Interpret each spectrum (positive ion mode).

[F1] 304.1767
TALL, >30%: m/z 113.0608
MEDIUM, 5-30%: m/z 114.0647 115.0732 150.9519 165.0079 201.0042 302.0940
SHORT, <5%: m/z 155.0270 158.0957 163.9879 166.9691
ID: Tentative composition C14H26NO6+. RT = 4.3 min.
Annotated peaks: 113.0608 C6H9O2+

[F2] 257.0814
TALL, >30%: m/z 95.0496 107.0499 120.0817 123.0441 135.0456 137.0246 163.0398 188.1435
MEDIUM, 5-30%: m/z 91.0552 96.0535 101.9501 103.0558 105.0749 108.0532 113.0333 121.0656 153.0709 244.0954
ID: Small ions: 121.0656 C8H9O+, 120.0817 C8H10N+, 107.0499 C7H7O+, 91.0552 C7H7+. RT = 3.4 min

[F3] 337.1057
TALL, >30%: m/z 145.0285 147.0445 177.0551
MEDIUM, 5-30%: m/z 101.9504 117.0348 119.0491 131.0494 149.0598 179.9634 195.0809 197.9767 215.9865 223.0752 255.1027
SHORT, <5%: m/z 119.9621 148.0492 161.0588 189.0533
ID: Candidate ion formulas, none certain: C18H18NaO5+ (score 0.20, explains 77%). RT = 4.4 min

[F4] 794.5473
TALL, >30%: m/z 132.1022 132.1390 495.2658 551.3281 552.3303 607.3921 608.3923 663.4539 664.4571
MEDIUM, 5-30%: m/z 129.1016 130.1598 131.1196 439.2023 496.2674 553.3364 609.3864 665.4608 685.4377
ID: Small ions: 132.1390 C7H18NO+, 130.1598 C8H20N+. RT = 8.3 min

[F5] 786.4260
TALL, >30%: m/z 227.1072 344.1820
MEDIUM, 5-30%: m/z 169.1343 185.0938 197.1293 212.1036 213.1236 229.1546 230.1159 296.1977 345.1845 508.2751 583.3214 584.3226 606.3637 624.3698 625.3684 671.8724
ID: Mass differences fit C6H12O6 to 606.3637. RT = 3.5 min

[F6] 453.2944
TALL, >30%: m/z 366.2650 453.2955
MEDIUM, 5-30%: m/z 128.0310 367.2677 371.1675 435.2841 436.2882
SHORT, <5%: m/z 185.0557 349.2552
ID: Tentatively N-3-hydroxy-13-methyl-hexadecanoyl glycyl-serine, CC(C)CCCCCCCCCCCC(O)CC(=O)NCC(=O)NC(CO)C(=O)O or a related isomer (C22H42N2O6, [M+Na]+). This ion alone may not settle the call. RT = 5.0 min.
Annotated peaks: 453.2955 precursor; 435.2841 C22H40N2NaO5+; 185.0557 C7H9N2O4+

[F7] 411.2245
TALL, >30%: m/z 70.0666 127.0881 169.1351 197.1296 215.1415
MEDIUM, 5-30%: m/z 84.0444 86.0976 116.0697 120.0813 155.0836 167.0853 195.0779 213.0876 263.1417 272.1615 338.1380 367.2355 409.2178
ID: Mass differences fit CO2 to 367.2355. Small ions: 169.1351 C9H17N2O+, 127.0881 C6H11N2O+, 120.0813 C8H10N+, 86.0976 C5H12N+, 84.0444 C4H6NO+. RT = 3.2 min

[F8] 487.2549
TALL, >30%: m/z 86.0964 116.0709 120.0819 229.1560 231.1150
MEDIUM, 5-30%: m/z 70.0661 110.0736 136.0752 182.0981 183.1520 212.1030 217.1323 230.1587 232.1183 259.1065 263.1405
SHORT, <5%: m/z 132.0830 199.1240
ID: Ion C25H35N4O6+, likely [M+H]+ of C25H34N4O6; structure open. Likely class: Polypeptides. RT = 3.4 min.
Chance of each structure for C25H34N4O6 [M+H]+: CC(C)CC(NC(=O)C(Cc1ccccc1)NC(=O)C1CCC(=O)N1)C(=O)N1CCCC1C(=O)O (in silico) (0.09); CCC(C)C(NC(=O)C(Cc1ccccc1)NC(=O)C1CCC(=O)N1)C(=O)N1CCCC1C(=O)O (in silico) (0.05); something else (0.86)
Annotated peaks: 263.1405 C14H19N2O3+; 259.1065 C11H17NO6+•; 231.1150 C13H15N2O2+; 229.1560 C11H21N2O3+; 212.1030 C9H14N3O3+; 199.1240 C13H15N2+; 182.0981 C13H12N+; 136.0752 C6H8N4+•; 120.0819 C8H10N+; 116.0709 C5H10NO2+; 86.0964 C5H12N+; 70.0661 C4H8N+

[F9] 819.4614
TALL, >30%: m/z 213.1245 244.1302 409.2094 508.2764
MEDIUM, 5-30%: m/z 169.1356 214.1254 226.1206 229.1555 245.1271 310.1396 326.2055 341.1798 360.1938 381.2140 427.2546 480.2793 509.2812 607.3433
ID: Tentative composition C39H63N8O11+. RT = 3.1 min.
Annotated peaks: 341.1798 C10H25N6O7+; 326.2055 C11H28N5O6+; 245.1271 C10H13N8+; 244.1302 C10H18N3O4+; 229.1555 C11H21N2O3+; 226.1206 C10H16N3O3+; 213.1245 C10H17N2O3+

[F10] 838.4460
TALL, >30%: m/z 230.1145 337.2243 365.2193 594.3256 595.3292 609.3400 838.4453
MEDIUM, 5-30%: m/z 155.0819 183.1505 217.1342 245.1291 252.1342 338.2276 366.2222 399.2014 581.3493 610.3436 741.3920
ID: Tentatively CCC(C)C(NC(=O)C1CCCN1C(=O)CNC(=O)C1CCCN1C(=O)C(Cc1ccccc1)NC(=O)C1CCCN1)C(=O)N1CCCC1C(=O)NC(CC(N)=O)C(=O)O or a related isomer (C41H59N9O10, [M+H]+). Likely class: Peptidomimetics. RT = 3.0 min.
Chance of each structure for C41H59N9O10 [M+H]+: CCC(C)C(NC(=O)C1CCCN1C(=O)CNC(=O)C1CCCN1C(=O)C(Cc1ccccc1)NC(=O)C1CCCN1)C(=O)N1CCCC1C(=O)NC(CC(N)=O)C(=O)O (0.52); CC(C)CC(NC(=O)C1CCCN1C(=O)CNC(=O)C1CCCN1C(=O)C(Cc1ccccc1)NC(=O)C1CCCN1)C(=O)N1CCCC1C(=O)NC(CC(N)=O)C(=O)O (in silico) (0.05); something else (0.43)
Annotated peaks: 838.4453 precursor; 741.3920 C36H53N8O9+; 245.1291 C14H17N2O2+; 230.1145 C9H16N3O4+; 217.1342 C13H17N2O+; 183.1505 C10H19N2O+; 155.0819 C7H11N2O2+

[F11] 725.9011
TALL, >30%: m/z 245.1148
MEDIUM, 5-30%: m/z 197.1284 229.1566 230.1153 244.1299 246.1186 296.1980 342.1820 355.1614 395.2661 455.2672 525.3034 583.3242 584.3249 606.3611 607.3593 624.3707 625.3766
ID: Unknown. RT = 3.5 min

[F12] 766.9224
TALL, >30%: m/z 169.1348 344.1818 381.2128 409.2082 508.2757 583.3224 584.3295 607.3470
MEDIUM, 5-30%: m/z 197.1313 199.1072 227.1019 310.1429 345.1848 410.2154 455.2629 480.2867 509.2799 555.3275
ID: Small ions: 169.1348 C9H17N2O+. RT = 3.7 min

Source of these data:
Organism: Bacteroides vulgatus
Mass spectrometer: impact HD
Medium: diluted BHI
Time: 48 h
Strain: ATCC 8482
Treatment: reference chemical compound mix
Setting: anaerobic
Extract: methanol-water (1:1)
Material: bacterial culture
Title: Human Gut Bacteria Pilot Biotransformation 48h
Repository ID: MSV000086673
